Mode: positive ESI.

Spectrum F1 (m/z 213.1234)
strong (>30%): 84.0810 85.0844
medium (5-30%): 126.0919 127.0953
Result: Assigned ions: 126.0919 C7H12NO+, 84.0810 C5H10N+. Tentative composition C10H17N2O3+. tR 1.7 min.

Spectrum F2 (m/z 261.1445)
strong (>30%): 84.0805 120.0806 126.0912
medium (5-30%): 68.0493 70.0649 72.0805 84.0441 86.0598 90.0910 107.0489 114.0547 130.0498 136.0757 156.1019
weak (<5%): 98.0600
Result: Fragments: 120.0806 C8H10N+, 84.0805 C5H10N+. Ion C11H21N2O5+, likely [M+H]+ of C11H20N2O5; structure open. Likely class: Carboxylic acids and derivatives. tR 1.9 min.

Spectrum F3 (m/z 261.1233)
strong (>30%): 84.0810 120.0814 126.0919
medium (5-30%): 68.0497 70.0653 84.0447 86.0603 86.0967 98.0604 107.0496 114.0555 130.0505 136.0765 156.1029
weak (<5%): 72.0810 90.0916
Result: Assigned ions: 126.0919 C7H12NO+, 120.0814 C8H10N+, 84.0810 C5H10N+, 70.0653 C4H8N+. Ion C14H17N2O3+, likely [M+H]+ of C14H16N2O3; structure open. Likely class: Carboxylic acids and derivatives. tR 1.9 min.
Candidates for C14H16N2O3 [M+H]+, with the chance of each: cyclo(Phe-4-Hyp), O=C1C(Cc2ccccc2)N=C(O)C2CC(O)CN12 (0.09); cyclo(-L-Phe-D-6-Hyp), O=C1C(Cc2ccccc2)N=C(O)C2(O)CCCN12 (0.09); cyclo(tyrosyl-prolyl), O=C1NC(Cc2ccc(O)cc2)C(=O)N2CCCC12 (0.06); not listed (0.76)

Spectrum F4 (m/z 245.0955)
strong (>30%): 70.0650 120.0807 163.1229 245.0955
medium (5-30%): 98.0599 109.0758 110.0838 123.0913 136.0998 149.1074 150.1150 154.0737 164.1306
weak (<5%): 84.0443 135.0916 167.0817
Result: Tentatively Cyclo(L-Pro-OMet), C[S+]([O-])CCC1NC(=O)C2CCCN2C1=O or a related isomer (C10H16N2O3S, [M+H]+). Likely class: Carboxylic acids and derivatives. This scan alone may not settle the call. tR 1.8 min.
Candidates for C10H16N2O3S [M+H]+, with the chance of each: Cyclo(L-Pro-OMet), C[S+]([O-])CCC1NC(=O)C2CCCN2C1=O (0.50); not listed (0.50)

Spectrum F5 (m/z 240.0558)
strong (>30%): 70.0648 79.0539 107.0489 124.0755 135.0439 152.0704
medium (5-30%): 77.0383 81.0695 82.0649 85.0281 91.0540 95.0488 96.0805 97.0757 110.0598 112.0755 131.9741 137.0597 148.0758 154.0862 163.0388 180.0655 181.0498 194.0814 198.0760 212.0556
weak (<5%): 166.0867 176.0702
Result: Likely iron adduct ion: FeC9H16N2O2+. This scan alone may not settle the call. tR 1.8 min.

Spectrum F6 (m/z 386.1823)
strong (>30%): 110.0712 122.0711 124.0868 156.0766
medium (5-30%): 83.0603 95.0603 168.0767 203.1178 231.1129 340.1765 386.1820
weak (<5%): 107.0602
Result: Fragments: 156.0766 C6H10N3O2+, 124.0868 C6H10N3+, 122.0711 C6H8N3+, 110.0712 C5H8N3+. Tentative composition C19H24N5O4+. tR 1.9 min.

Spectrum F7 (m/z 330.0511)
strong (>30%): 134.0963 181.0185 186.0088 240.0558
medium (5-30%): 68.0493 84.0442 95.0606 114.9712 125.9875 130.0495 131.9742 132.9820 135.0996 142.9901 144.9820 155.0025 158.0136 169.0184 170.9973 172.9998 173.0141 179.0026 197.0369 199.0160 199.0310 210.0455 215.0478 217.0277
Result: Low-mass fragments fit 130.0495 C5H8NO3+, 95.0606 C5H7N2+, 84.0442 C4H6NO+, 68.0493 C4H6N+. Possible markers: 84.0442 (glutamate or glutamine fragment). tR 1.7 min.

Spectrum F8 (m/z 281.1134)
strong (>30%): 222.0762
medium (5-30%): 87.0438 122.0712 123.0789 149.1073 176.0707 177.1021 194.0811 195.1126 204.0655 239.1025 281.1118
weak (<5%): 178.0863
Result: Tentative composition C13H17N2O5+. This ion alone may not settle the call. tR 1.8 min.

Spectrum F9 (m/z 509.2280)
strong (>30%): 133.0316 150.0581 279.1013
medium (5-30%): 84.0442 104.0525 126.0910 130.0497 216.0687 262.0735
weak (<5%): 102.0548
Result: Low-mass fragments fit 130.0497 C5H8NO3+, 126.0910 C7H12NO+, 84.0442 C4H6NO+. tR 1.7 min.

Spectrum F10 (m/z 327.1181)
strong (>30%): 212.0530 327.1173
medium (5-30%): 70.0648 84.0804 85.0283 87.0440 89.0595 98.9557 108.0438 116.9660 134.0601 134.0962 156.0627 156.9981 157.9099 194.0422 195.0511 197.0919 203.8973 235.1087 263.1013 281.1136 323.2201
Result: Fragments: 212.0530 C7H11NNaO5+, 156.0627 C5H11NNaO3+, 134.0962 C9H12N+. Tentative composition C12H20N2NaO7+. tR 1.8 min.

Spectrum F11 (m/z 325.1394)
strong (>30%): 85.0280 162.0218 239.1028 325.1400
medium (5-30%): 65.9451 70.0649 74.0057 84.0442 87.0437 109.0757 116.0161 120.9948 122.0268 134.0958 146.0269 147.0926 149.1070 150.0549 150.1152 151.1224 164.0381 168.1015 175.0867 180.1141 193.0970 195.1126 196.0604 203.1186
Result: Tentative composition C15H21N2O6+. This ion alone may not settle the call. tR 1.8 min.

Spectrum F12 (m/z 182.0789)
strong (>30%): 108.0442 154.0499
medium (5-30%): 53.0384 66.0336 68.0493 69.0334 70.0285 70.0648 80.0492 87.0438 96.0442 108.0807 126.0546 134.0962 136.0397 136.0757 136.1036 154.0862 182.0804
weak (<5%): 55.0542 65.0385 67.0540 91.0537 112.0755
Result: Peaks explained: 154.0499 C7H8NO3+, 136.0757 C8H10NO+, 108.0442 C6H6NO+, 87.0438 C4H7O2+, 80.0492 C5H6N+, 53.0384 C4H5+. Ion C9H12NO3+, likely [M+H]+ of C9H11NO3; structure open. tR 1.9 min.

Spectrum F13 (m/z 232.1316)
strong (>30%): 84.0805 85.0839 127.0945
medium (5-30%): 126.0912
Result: Low-mass fragments fit 126.0912 C7H12NO+, 84.0805 C5H10N+. Possible markers: 84.0805 (lysine or pipecolate immonium). tR 1.7 min.

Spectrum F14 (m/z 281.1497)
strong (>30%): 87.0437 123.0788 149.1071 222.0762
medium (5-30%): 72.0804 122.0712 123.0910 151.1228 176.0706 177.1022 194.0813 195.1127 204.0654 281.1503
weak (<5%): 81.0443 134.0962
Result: [M+H]+ of C14H20N2O4; probably Val-Tyr, CC(C)C(N)C(=O)NC(Cc1ccc(O)cc1)C(=O)O or a near isomer. This scan alone may not settle the call. tR 1.8 min.
Candidates for C14H20N2O4 [M+H]+, with the chance of each: Val-Tyr, CC(C)C(N)C(=O)NC(Cc1ccc(O)cc1)C(=O)O (0.46); CCCC(N)C(=O)NC(Cc1ccc(O)cc1)C(=O)O (0.03); not listed (0.51)

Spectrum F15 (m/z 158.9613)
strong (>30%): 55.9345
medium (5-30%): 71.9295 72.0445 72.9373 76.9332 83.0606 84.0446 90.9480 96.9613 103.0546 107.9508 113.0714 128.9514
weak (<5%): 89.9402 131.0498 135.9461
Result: Reads as inorganic or metal-containing ion. tR 1.8 min.

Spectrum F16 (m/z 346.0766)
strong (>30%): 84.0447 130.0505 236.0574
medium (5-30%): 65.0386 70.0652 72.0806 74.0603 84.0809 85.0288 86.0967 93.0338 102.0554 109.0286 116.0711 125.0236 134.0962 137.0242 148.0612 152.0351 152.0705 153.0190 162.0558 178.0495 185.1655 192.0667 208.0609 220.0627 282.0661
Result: Peaks explained: 130.0505 C5H8NO3+, 85.0288 C4H5O2+, 84.0447 C4H6NO+. Ion C13H16NO10+, likely [M+H]+ of C13H15NO10; structure open. tR 1.8 min.

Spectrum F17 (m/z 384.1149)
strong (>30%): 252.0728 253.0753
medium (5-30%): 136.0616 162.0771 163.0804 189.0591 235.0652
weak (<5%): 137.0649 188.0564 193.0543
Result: Main product ions: 252.0728 C9H10N5O4+, 188.0564 C8H6N5O+, 162.0771 C7H8N5+, 136.0616 C5H6N5+. Likely S-N6-succinyladenosine, O=C(O)CC(Nc1ncnc2c1ncn2C1OC(CO)C(O)C1O)C(=O)O (C14H17N5O8, [M+H]+). tR 1.8 min.

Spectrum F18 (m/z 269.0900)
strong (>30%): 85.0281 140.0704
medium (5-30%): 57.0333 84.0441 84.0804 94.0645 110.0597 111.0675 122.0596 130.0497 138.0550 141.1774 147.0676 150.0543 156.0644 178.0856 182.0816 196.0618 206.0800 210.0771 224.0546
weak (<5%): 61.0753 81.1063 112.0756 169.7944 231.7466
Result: [M+K]+ of C10H18N2O4; best candidate, uncertain: N,N'-Diacetyl-lysine, CC(=O)NCCCCC(NC(C)=O)C(=O)O. This ion alone may not settle the call. tR 1.8 min.

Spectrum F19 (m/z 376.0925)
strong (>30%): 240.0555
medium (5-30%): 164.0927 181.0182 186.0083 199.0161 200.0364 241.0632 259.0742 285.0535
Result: Likely iron adduct ion: FeC13H24N2O7+. tR 1.7 min.

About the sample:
Sample origin: Amycolatopsis japonicum
Mass spectrometer: Orbitrap ID-X
Study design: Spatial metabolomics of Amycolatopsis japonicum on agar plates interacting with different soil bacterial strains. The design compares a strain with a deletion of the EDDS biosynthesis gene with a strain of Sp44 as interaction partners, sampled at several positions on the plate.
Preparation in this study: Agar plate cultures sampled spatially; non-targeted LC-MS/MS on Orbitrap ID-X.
Genotype: EDDS gene deletion mutant
Setting: agar plate
Dataset: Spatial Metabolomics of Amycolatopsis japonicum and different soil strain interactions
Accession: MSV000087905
